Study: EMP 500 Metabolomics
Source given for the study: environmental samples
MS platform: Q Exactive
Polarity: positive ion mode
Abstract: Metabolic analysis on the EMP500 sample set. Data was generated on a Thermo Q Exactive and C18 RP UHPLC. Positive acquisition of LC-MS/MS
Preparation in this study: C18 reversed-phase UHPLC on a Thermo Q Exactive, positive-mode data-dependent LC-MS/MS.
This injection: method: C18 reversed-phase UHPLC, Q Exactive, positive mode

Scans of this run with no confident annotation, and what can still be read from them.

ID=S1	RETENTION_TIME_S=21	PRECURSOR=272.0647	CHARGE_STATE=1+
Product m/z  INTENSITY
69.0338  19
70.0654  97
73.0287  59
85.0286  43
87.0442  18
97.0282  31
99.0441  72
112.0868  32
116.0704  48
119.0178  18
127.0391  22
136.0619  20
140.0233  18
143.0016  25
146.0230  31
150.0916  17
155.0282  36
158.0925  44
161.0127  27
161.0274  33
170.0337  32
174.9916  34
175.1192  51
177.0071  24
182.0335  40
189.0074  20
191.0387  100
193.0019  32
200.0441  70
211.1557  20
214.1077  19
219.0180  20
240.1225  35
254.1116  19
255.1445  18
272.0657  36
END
Mass differences fit C5H8O4 to 140.0233. Fragments with one fitting formula: 158.0925 C6H12N3O2+, 136.0619 C5H6N5+, 127.0391 C6H7O3+, 116.0704 C5H10NO2+, 112.0868 C5H10N3+, 99.0441 C5H7O2+, 87.0442 C4H7O2+, 85.0286 C4H5O2+, 73.0287 C3H5O2+, 70.0654 C4H8N+, 69.0338 C4H5O+. No confident formula. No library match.

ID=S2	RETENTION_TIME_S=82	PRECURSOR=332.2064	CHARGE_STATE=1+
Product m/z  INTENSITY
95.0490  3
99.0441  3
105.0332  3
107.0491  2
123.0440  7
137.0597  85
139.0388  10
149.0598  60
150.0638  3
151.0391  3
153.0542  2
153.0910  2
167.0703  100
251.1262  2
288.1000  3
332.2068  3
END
Formula candidates: C16H30NO6+ (85% of fragment height). Assuming C16H30NO6+: assigned ions: 167.0703 C9H11O3+, 149.0598 C9H9O2+, 139.0388 C7H7O3+, 137.0597 C8H9O2+, 123.0440 C7H7O2+. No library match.

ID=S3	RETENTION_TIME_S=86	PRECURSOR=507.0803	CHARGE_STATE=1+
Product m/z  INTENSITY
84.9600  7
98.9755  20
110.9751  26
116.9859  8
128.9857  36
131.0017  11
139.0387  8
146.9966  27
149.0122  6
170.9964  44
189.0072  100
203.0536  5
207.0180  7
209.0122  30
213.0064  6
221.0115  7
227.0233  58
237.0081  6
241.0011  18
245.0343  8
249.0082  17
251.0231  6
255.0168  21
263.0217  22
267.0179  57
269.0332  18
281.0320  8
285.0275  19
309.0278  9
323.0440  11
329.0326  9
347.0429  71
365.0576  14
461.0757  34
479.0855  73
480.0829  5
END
Likely metal adduct ion. (p = 0.75)

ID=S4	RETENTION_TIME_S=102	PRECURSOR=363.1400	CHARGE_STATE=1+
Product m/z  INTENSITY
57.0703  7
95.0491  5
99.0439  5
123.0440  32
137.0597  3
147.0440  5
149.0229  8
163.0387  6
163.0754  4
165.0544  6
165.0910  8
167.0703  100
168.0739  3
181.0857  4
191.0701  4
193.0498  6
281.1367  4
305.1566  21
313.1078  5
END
Fragments with one fitting formula: 123.0440 C7H7O2+, 95.0491 C6H7O+, 57.0703 C4H9+. No confident formula. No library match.

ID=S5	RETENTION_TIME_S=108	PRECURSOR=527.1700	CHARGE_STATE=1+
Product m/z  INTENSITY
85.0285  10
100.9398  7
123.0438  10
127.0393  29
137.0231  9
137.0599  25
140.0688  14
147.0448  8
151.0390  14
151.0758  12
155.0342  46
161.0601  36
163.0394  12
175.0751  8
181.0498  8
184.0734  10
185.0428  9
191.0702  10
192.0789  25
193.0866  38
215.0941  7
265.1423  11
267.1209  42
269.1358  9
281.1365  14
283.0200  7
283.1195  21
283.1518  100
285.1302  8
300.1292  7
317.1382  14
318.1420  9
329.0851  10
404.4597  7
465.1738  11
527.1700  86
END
Fragments with one fitting formula: 155.0342 C7H7O4+, 151.0758 C9H11O2+, 127.0393 C6H7O3+, 85.0285 C4H5O2+. No confident formula. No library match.

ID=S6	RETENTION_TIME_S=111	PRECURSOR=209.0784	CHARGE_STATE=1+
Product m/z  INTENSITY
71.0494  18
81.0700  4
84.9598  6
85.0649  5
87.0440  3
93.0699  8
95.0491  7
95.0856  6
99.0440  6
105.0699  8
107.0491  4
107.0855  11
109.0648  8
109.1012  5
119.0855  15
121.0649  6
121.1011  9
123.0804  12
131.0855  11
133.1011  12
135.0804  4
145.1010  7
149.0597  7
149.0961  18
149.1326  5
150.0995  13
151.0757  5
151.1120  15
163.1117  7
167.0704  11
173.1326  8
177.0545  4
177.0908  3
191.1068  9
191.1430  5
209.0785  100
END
Ion C9H14NaO4+, likely [M+Na]+ of C9H14O4; structure open. This ion alone may not settle the call. (p = 0.89).
Assigned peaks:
- m/z 71.0494 C4H7O+
- m/z 81.0700 C6H9+
- m/z 85.0649 C5H9O+
- m/z 87.0440 C4H7O2+
- m/z 93.0699 C7H9+
- m/z 95.0491 C6H7O+
- m/z 95.0856 C7H11+
- m/z 99.0440 C5H7O2+
- m/z 105.0699 C8H9+
- m/z 107.0491 C7H7O+
- m/z 107.0855 C8H11+
- m/z 109.0648 C7H9O+
- m/z 121.0649 C8H9O+
- m/z 123.0804 C8H11O+
- m/z 135.0804 C9H11O+
- m/z 149.0597 C9H9O2+
- m/z 151.0757 C9H11O2+
- m/z 167.0704 C9H11O3+
- m/z 209.0785 precursor

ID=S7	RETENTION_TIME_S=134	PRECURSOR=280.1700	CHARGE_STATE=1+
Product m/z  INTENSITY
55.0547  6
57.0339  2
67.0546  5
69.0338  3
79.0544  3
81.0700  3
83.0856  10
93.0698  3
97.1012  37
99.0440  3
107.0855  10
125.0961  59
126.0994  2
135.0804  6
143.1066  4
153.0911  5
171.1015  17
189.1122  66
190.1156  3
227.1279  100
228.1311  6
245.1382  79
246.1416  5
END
Fragments with one fitting formula: 135.0804 C9H11O+, 107.0855 C8H11+, 97.1012 C7H13+, 83.0856 C6H11+, 55.0547 C4H7+. No confident formula. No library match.

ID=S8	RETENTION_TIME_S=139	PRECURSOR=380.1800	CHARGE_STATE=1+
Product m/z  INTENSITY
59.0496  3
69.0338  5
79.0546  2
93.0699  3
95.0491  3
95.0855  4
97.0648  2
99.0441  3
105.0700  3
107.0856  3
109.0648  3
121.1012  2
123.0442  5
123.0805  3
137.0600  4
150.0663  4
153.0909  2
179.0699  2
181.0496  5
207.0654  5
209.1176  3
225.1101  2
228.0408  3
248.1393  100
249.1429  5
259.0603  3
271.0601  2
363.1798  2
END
Fragments with one fitting formula: 123.0442 C7H7O2+, 69.0338 C4H5O+. No confident formula. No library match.

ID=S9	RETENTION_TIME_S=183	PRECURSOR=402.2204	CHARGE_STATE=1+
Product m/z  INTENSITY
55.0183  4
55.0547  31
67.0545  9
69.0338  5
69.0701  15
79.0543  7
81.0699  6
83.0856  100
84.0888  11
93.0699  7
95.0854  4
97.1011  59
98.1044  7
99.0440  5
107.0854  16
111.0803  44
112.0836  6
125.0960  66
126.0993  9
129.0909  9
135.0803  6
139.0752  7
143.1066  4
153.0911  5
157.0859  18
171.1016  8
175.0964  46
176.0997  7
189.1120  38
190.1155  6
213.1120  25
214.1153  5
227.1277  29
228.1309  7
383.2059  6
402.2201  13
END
Fragments with one fitting formula: 171.1016 C9H15O3+, 157.0859 C8H13O3+, 129.0909 C7H13O2+, 125.0960 C8H13O+, 111.0803 C7H11O+, 107.0854 C8H11+, 99.0440 C5H7O2+, 97.1011 C7H13+, 93.0699 C7H9+, 83.0856 C6H11+, 81.0699 C6H9+, 79.0543 C6H7+, 69.0701 C5H9+, 69.0338 C4H5O+, 67.0545 C5H7+, 55.0547 C4H7+. No confident formula. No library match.

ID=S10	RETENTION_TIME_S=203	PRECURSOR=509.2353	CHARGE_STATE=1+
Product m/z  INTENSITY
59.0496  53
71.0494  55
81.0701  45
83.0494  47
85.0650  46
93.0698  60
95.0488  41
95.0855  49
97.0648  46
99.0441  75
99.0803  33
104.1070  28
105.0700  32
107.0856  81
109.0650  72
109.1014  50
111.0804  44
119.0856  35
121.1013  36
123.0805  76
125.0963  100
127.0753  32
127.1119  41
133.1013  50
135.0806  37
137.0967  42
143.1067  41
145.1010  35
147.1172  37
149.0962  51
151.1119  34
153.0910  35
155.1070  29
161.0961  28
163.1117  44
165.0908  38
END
Fragments with one fitting formula: 163.1117 C11H15O+, 155.1070 C9H15O2+, 151.1119 C10H15O+, 149.0962 C10H13O+, 147.1172 C11H15+, 145.1010 C11H13+, 143.1067 C8H15O2+, 137.0967 C9H13O+, 135.0806 C9H11O+, 133.1013 C10H13+, 127.1119 C8H15O+, 127.0753 C7H11O2+, 125.0963 C8H13O+, 123.0805 C8H11O+, 121.1013 C9H13+, 119.0856 C9H11+, 111.0804 C7H11O+, 109.1014 C8H13+, 109.0650 C7H9O+, 107.0856 C8H11+, 105.0700 C8H9+, 104.1070 C5H14NO+, 99.0803 C6H11O+, 99.0441 C5H7O2+, 97.0648 C6H9O+, 95.0855 C7H11+, 93.0698 C7H9+, 85.0650 C5H9O+, 83.0494 C5H7O+, 81.0701 C6H9+, 71.0494 C4H7O+, 59.0496 C3H7O+. Formula candidates: C21H37N2O12+ (100% of fragment height). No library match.

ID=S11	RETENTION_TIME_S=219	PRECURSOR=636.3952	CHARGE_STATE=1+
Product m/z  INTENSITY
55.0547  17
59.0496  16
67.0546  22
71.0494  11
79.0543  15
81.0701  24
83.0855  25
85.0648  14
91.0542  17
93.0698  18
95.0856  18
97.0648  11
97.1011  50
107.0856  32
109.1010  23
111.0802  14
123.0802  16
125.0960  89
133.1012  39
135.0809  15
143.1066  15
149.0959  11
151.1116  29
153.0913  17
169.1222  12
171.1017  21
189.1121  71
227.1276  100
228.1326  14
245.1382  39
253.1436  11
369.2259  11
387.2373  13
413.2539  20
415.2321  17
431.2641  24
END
Ion formula probably C31H58NO12+.
Assigned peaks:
- m/z 55.0547 C4H7+
- m/z 59.0496 C3H7O+
- m/z 67.0546 C5H7+
- m/z 71.0494 C4H7O+
- m/z 79.0543 C6H7+
- m/z 81.0701 C6H9+
- m/z 83.0855 C6H11+
- m/z 85.0648 C5H9O+
- m/z 91.0542 C7H7+
- m/z 93.0698 C7H9+
- m/z 95.0856 C7H11+
- m/z 97.0648 C6H9O+
- m/z 97.1011 C7H13+
- m/z 107.0856 C8H11+
- m/z 109.1010 C8H13+
- m/z 111.0802 C7H11O+
- m/z 123.0802 C8H11O+
- m/z 125.0960 C8H13O+
- m/z 133.1012 C10H13+
- m/z 135.0809 C9H11O+
- m/z 143.1066 C8H15O2+
- m/z 149.0959 C10H13O+
- m/z 151.1116 C10H15O+
- m/z 153.0913 C9H13O2+
- m/z 169.1222 C10H17O2+
- m/z 171.1017 C9H15O3+
- m/z 189.1121 C9H17O4+
- m/z 227.1276 C12H19O4+
- m/z 245.1382 C12H21O5+
- m/z 253.1436 C14H21O4+
- m/z 369.2259 C20H33O6+
- m/z 387.2373 C20H35O7+
- m/z 413.2539 C22H37O7+
- m/z 415.2321 C21H35O8+
- m/z 431.2641 C22H39O8+

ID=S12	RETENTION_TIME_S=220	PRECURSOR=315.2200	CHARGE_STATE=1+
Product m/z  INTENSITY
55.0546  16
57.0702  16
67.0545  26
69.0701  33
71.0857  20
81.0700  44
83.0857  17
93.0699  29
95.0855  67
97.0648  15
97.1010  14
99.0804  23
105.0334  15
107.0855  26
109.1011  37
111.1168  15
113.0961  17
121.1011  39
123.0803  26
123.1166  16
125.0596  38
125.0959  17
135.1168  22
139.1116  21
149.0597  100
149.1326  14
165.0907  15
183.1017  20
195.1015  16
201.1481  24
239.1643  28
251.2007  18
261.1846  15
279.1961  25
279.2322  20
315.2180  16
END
Fragments with one fitting formula: 149.1326 C11H17+, 139.1116 C9H15O+, 135.1168 C10H15+, 125.0959 C8H13O+, 123.1166 C9H15+, 123.0803 C8H11O+, 121.1011 C9H13+, 113.0961 C7H13O+, 111.1168 C8H15+, 109.1011 C8H13+, 107.0855 C8H11+, 99.0804 C6H11O+, 97.1010 C7H13+, 97.0648 C6H9O+, 95.0855 C7H11+, 93.0699 C7H9+, 83.0857 C6H11+, 81.0700 C6H9+, 71.0857 C5H11+, 69.0701 C5H9+, 67.0545 C5H7+, 57.0702 C4H9+, 55.0546 C4H7+. No confident formula. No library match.

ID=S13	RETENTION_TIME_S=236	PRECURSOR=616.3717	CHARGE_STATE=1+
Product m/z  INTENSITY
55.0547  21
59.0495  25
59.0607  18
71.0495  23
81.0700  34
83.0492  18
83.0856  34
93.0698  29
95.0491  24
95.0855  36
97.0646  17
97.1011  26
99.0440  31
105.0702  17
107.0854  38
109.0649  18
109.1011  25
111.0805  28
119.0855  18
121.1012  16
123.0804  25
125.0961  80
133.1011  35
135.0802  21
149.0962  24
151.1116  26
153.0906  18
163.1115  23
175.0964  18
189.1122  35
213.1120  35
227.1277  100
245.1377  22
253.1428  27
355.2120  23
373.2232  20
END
Ion formula probably C31H54NO11+. (p = 0.59).
Assigned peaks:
- m/z 55.0547 C4H7+
- m/z 59.0495 C3H7O+
- m/z 71.0495 C4H7O+
- m/z 81.0700 C6H9+
- m/z 83.0492 C5H7O+
- m/z 83.0856 C6H11+
- m/z 93.0698 C7H9+
- m/z 95.0491 C6H7O+
- m/z 95.0855 C7H11+
- m/z 97.0646 C6H9O+
- m/z 97.1011 C7H13+
- m/z 99.0440 C5H7O2+
- m/z 105.0702 C8H9+
- m/z 107.0854 C8H11+
- m/z 109.0649 C7H9O+
- m/z 109.1011 C8H13+
- m/z 111.0805 C7H11O+
- m/z 119.0855 C9H11+
- m/z 121.1012 C9H13+
- m/z 123.0804 C8H11O+
- m/z 125.0961 C8H13O+
- m/z 133.1011 C10H13+
- m/z 135.0802 C9H11O+
- m/z 149.0962 C10H13O+
- m/z 151.1116 C10H15O+
- m/z 153.0906 C9H13O2+
- m/z 163.1115 C11H15O+
- m/z 175.0964 C8H15O4+
- m/z 189.1122 C9H17O4+
- m/z 213.1120 C11H17O4+
- m/z 227.1277 C12H19O4+
- m/z 245.1377 C12H21O5+
- m/z 253.1428 C14H21O4+
- m/z 355.2120 C19H31O6+
- m/z 373.2232 C19H33O7+

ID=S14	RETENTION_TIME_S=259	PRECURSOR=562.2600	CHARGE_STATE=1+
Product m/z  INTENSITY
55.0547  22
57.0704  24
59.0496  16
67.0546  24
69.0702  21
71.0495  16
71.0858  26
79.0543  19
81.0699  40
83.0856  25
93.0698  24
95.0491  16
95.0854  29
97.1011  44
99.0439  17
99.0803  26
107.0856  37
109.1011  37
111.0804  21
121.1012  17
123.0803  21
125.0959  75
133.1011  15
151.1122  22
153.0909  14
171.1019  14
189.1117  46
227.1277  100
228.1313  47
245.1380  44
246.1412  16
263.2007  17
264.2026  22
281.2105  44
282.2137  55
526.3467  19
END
Fragments with one fitting formula: 171.1019 C9H15O3+, 151.1122 C10H15O+, 133.1011 C10H13+, 123.0803 C8H11O+, 121.1012 C9H13+, 111.0804 C7H11O+, 109.1011 C8H13+, 107.0856 C8H11+, 99.0803 C6H11O+, 99.0439 C5H7O2+, 97.1011 C7H13+, 95.0854 C7H11+, 95.0491 C6H7O+, 93.0698 C7H9+, 83.0856 C6H11+, 81.0699 C6H9+, 79.0543 C6H7+, 71.0858 C5H11+, 71.0495 C4H7O+, 69.0702 C5H9+, 67.0546 C5H7+, 59.0496 C3H7O+, 57.0704 C4H9+, 55.0547 C4H7+. No confident formula. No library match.

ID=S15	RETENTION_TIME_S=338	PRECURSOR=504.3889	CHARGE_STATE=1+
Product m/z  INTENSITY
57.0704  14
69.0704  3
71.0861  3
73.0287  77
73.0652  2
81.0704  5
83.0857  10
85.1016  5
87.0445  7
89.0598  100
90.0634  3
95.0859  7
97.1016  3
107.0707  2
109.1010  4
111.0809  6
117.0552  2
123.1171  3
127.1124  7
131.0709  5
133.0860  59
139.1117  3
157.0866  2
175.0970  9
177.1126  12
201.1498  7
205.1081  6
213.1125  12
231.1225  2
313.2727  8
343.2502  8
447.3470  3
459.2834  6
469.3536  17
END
Ion formula probably C27H54NO7+.
Assigned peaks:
- m/z 57.0704 C4H9+
- m/z 73.0287 C3H5O2+
- m/z 81.0704 C6H9+
- m/z 83.0857 C6H11+
- m/z 85.1016 C6H13+
- m/z 87.0445 C4H7O2+
- m/z 95.0859 C7H11+
- m/z 111.0809 C7H11O+
- m/z 127.1124 C8H15O+
- m/z 131.0709 C6H11O3+
- m/z 175.0970 C8H15O4+
- m/z 213.1125 C11H17O4+
- m/z 313.2727 C19H37O3+
- m/z 469.3536 C27H49O6+

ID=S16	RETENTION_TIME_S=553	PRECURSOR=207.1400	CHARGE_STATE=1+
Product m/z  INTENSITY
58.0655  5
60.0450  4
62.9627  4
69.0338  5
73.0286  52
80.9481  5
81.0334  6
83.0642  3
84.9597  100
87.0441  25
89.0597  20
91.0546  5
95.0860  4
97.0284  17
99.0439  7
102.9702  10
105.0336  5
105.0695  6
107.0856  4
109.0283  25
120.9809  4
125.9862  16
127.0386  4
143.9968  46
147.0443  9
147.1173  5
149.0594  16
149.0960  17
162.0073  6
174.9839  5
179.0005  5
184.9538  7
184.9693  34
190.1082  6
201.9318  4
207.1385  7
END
Fragments with one fitting formula: 147.1173 C11H15+, 89.0597 C4H9O2+, 87.0441 C4H7O2+, 73.0286 C3H5O2+, 69.0338 C4H5O+. No confident formula. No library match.
